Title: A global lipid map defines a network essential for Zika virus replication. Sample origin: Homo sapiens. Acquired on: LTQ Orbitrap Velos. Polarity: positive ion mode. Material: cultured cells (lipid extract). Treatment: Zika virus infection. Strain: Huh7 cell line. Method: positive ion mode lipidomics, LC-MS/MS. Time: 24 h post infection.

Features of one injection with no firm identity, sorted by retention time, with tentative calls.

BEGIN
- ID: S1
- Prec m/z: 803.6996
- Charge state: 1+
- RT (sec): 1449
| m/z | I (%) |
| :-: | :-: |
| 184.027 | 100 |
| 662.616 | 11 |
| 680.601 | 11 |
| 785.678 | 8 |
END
Ion formula probably C46H96N2O6P+. This scan alone may not settle the call.

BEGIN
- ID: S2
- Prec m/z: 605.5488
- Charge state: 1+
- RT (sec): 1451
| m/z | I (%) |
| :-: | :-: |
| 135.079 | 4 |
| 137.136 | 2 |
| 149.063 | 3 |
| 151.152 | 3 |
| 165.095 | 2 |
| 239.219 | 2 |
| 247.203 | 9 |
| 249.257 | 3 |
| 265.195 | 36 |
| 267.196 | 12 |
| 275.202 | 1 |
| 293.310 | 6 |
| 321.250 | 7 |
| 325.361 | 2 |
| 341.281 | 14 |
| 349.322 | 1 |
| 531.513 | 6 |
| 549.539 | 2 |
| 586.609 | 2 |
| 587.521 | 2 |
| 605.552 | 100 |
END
Peaks explained: 531.513 C36H67O2+, 265.195 C20H25+, 249.257 C18H33+. Ion formula probably C39H73O4+.

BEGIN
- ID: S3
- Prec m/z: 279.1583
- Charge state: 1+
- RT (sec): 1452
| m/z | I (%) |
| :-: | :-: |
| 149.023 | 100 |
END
C16H23O4+; most likely C16H22O4 as [M+H]+. No structure assigned. Likely class: Benzene and substituted derivatives. (p = 0.78).
Structure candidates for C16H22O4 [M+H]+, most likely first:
  Dibutyl phthalate, CCCCOC(=O)c1ccccc1C(=O)OCCCC (0.28)
  Diisobutyl phthalate, CC(C)COC(=O)c1ccccc1C(=O)OCC(C)C (0.08)
  Octyl hydrogen phthalate, CCCCCCCCOC(=O)c1ccccc1C(=O)O (0.06)
  other (0.58)

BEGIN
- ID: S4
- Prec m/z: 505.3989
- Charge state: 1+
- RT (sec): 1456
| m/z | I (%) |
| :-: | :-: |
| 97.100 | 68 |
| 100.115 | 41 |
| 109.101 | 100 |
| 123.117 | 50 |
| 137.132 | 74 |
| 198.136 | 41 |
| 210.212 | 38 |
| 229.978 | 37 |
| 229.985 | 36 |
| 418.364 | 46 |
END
Fragments: 137.132 C10H17+, 123.117 C9H15+, 109.101 C8H13+, 97.100 C7H13+. Ion formula probably C30H53N2O4+. (p = 0.50).
Structure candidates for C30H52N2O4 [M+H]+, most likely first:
  bis(3-cyclohexyl-3-pentylazetidin-1-yl), CCCCCC1(C2CCCCC2)CN(OC(=O)C(=O)ON2CC(CCCCC)(C3CCCCC3)C2)C1 (0.16)
  other (0.84)

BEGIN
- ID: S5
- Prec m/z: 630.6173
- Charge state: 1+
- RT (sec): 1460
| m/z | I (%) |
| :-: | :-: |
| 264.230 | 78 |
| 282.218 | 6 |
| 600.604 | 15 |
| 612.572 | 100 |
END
Composition C42H80NO2+; not identified further. This scan alone may not settle the call. Much of the strong signal is not assigned to this ion.

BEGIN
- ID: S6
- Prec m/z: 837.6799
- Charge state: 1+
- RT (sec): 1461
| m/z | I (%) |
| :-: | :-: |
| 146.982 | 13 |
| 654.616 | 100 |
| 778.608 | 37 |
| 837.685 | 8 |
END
Neutral losses: C3H9N to 778.608. Probably SM 42:1;O2, C47H95N2O6P, as [M+Na]+. (p = 0.83)

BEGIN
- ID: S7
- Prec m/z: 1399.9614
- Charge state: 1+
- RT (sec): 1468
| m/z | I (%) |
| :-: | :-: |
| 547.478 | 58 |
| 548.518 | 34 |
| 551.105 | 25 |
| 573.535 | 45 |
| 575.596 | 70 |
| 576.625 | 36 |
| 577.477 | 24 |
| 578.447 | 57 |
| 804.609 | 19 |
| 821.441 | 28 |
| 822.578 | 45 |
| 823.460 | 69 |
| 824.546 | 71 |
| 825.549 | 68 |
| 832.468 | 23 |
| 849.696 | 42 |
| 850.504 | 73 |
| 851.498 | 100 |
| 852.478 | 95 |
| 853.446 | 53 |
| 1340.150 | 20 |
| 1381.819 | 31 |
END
Ion formula probably C77H141O17P2+. Another ion of the same compound would help confirm this. Much of the strong signal is not assigned to this ion.

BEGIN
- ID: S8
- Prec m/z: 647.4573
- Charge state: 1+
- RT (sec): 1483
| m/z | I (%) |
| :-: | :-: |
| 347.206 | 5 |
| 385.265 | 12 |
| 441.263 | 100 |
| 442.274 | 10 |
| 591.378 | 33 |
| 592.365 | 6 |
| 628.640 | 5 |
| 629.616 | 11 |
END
Composition C42H64O3P+; not identified further. This scan alone may not settle the call.

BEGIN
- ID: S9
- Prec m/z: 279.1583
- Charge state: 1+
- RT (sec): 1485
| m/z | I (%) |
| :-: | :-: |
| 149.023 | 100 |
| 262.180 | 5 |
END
C16H23O4+; most likely C16H22O4 as [M+H]+. No structure assigned. Likely class: Benzene and substituted derivatives. (p = 0.77).
Structure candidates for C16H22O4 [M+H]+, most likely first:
  Dibutyl phthalate, CCCCOC(=O)c1ccccc1C(=O)OCCCC (0.27)
  Diisobutyl phthalate, CC(C)COC(=O)c1ccccc1C(=O)OCC(C)C (0.07)
  Octyl hydrogen phthalate, CCCCCCCCOC(=O)c1ccccc1C(=O)O (0.06)
  MEHP, CCCCC(CC)COC(=O)c1ccccc1C(=O)O (0.05)
  other (0.55)

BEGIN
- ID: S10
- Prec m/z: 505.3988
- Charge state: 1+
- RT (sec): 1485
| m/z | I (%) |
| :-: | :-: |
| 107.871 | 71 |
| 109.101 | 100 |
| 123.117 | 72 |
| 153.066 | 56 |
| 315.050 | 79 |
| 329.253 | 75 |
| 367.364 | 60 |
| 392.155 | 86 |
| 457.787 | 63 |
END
Main product ions: 123.117 C9H15+, 109.101 C8H13+. Ion formula probably C30H53N2O4+.

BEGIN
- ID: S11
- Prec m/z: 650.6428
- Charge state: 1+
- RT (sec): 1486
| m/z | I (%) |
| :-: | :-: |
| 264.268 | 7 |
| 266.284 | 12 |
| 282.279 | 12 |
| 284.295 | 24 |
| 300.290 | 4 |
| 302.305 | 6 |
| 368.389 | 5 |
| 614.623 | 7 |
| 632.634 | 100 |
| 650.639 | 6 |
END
Neutral losses: H2O to 632.634. Tentatively the lipid Cer 42:1;O2 (C42H83NO3, [M+H]+). (p = 0.66)

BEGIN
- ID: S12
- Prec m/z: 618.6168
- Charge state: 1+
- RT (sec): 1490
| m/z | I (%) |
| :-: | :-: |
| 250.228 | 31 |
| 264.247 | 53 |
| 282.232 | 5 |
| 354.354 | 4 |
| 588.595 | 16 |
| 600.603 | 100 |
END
Composition C41H80NO2+; not identified further. This scan alone may not settle the call.

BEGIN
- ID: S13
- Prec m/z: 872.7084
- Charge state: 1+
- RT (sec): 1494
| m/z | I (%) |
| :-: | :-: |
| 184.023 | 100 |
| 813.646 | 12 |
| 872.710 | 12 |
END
Probably PC 42:1, C50H98NO8P, as [M+H]+. This scan alone may not settle the call. (p = 0.85)

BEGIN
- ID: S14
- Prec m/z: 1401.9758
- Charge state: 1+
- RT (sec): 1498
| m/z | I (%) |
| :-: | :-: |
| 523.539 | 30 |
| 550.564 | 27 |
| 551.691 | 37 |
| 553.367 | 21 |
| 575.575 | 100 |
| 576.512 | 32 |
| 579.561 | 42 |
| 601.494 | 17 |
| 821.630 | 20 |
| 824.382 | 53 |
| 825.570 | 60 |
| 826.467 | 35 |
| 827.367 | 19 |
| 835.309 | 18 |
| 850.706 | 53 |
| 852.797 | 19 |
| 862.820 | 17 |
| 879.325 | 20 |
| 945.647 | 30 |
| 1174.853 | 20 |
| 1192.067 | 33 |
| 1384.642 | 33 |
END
Ion formula probably C77H143O17P2+. Another ion of the same compound would help confirm this. Much of the strong signal is not assigned to this ion.

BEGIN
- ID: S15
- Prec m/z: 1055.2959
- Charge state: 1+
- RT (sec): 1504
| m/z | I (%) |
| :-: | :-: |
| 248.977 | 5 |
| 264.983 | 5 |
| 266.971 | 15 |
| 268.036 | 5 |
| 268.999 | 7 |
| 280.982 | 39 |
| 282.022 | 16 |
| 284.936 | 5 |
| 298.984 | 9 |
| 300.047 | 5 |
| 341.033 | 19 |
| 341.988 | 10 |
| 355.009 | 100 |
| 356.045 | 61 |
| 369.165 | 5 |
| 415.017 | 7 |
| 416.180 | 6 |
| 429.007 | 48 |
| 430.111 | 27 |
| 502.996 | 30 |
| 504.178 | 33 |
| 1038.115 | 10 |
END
Reads as siloxane background ion. This scan alone may not settle the call. (p = 0.93)
